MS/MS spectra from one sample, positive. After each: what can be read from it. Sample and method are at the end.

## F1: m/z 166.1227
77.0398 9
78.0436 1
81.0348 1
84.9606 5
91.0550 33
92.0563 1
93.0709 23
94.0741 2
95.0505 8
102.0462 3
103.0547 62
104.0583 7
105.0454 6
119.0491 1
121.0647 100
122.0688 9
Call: Neutral losses: C2H7N to 121.0647. Low-mass fragments fit 121.0647 C8H9O+. Formula: undetermined. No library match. It comes off at 1.2 min.

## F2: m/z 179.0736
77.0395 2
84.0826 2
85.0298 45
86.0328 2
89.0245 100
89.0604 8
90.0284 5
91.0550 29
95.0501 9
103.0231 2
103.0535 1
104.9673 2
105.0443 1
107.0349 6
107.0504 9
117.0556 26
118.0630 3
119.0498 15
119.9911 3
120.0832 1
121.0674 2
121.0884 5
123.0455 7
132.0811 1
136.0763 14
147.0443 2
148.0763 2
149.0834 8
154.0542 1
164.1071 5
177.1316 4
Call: Ion formula probably C7H15O3S+. This scan alone may not settle the call. It comes off at 0.7 min.

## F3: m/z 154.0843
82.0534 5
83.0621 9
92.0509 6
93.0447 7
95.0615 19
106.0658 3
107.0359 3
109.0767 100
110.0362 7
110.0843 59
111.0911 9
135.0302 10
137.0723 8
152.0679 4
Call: Low-mass fragments fit 109.0767 C6H9N2+, 93.0447 C5H5N2+. Formula: undetermined. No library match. It comes off at 0.7 min.

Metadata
Sample origin: Kyphosus cinerascens
Instrument: maXis
Preparation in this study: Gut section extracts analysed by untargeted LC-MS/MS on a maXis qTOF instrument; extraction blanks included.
Setting: wild-caught
Material: gut (foregut or midgut)
Treatment: wild diet
Data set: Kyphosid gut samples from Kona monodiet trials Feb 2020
